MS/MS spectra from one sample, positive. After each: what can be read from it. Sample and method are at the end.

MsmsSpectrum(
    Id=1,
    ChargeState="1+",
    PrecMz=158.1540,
    peaks=[(51.5120, 20), (70.4311, 21), (74.4527, 22), (93.4560, 28), (102.0915, 209, "C5H12NO+ (loss of C4H8)"), (102.3057, 26), (123.3951, 25), (158.1541, 1000, "C9H20NO+ precursor")]
)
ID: C9H20NO+; most likely C9H19NO as [M+H]+. No structure assigned. This scan alone may not settle the call. Retention 610 s.
Ranked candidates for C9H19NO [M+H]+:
  11% N-tert-butyl-2,2-dimethylpropanamide, CC(C)(C)NC(=O)C(C)(C)C
  6% 3-(tert-butylamino)pentan-2-one, CCC(NC(C)(C)C)C(C)=O
  83% other

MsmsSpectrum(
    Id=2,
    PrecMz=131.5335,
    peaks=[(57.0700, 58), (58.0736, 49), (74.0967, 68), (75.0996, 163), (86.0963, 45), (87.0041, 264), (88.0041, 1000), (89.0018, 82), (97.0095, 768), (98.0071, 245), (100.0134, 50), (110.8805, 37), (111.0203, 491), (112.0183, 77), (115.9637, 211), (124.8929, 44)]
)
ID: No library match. No confident formula. Retention 610 s.

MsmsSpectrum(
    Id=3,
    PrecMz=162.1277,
    peaks=[(61.9314, 17), (81.9987, 18), (122.0964, 261, "C8H12N+ (loss of C3H4)"), (162.1276, 1000, "C11H16N+ precursor")]
)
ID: C11H16N+; most likely C11H15N as [M+H]+. No structure assigned. Retention 615 s.

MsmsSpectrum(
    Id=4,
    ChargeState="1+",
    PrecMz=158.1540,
    peaks=[(59.6211, 22), (80.1670, 24), (97.1521, 30), (102.0913, 312, "C5H12NO+ (loss of C4H8)"), (138.2850, 24), (158.1540, 1000, "C9H20NO+ precursor")]
)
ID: C9H20NO+; most likely C9H19NO as [M+H]+. No structure assigned. This scan alone may not settle the call. Retention 634 s.
Ranked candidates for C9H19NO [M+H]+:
  11% N-tert-butyl-2,2-dimethylpropanamide, CC(C)(C)NC(=O)C(C)(C)C
  4% 3-(tert-butylamino)pentan-2-one, CCC(NC(C)(C)C)C(C)=O
  4% 1-(tert-butylamino)pentan-2-one, CCCC(=O)CNC(C)(C)C
  81% other

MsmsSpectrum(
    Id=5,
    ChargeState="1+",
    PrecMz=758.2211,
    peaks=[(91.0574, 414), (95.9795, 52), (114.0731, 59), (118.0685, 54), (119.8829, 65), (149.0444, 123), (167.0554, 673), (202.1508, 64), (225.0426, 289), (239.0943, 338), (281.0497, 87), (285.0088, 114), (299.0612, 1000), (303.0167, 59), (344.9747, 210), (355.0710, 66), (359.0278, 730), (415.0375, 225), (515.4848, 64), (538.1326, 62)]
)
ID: Likely siloxane background ion. Retention 695 s.

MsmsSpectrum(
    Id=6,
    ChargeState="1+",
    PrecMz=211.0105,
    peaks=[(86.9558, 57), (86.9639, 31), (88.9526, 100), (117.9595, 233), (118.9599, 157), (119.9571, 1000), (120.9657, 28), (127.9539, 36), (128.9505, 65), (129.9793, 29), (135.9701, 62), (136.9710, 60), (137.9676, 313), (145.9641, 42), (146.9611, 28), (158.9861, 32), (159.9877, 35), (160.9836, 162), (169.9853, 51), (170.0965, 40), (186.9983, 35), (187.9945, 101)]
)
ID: Likely inorganic or metal-containing ion. Retention 722 s.

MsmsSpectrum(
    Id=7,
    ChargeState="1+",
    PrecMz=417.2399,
    peaks=[(67.0544, 198, "C5H7+"), (81.0698, 317, "C6H9+"), (93.0698, 62, "C7H9+"), (95.0856, 309, "C7H11+"), (98.9841, 330, "H4O4P+"), (107.0854, 70, "C8H11+"), (109.1012, 252, "C8H13+"), (119.0855, 60, "C9H11+"), (121.1013, 100, "C9H13+"), (123.1169, 164, "C9H15+"), (133.1012, 84, "C10H13+"), (135.1167, 66, "C10H15+"), (137.1328, 73, "C10H17+"), (147.1167, 71, "C11H15+"), (149.1325, 88, "C11H17+"), (151.1482, 65, "C11H19+"), (155.0103, 1000, "C3H8O5P+"), (161.1326, 81, "C12H17+"), (163.1482, 41, "C12H19+"), (175.1480, 86, "C13H19+"), (245.2255, 134, "C18H29+"), (263.2365, 312, "C18H31O+")]
)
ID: Ion formula probably C21H38O6P+. Retention 733 s.
Ranked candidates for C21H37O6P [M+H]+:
  26% CPA(18:2(9Z,12Z)/0:0), CCCCCC=CCC=CCCCCCCCC(=O)OCC1COP(=O)(O)O1
  74% other

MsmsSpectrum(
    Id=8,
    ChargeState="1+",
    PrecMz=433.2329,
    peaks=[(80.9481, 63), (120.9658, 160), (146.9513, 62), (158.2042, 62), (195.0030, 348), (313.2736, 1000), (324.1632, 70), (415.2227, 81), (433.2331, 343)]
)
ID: Ion formula probably C19H39NaO7P+. Retention 738 s.

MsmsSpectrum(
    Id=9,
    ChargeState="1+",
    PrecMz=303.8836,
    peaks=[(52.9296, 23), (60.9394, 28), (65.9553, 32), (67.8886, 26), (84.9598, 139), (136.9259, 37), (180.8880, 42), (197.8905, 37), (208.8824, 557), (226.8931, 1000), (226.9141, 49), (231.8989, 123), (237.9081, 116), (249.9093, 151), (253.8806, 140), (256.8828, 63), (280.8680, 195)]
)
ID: Likely inorganic or metal-containing ion. Retention 755 s.

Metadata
Source given for the study: Mammalia
Mass spectrometer: Q Exactive
Study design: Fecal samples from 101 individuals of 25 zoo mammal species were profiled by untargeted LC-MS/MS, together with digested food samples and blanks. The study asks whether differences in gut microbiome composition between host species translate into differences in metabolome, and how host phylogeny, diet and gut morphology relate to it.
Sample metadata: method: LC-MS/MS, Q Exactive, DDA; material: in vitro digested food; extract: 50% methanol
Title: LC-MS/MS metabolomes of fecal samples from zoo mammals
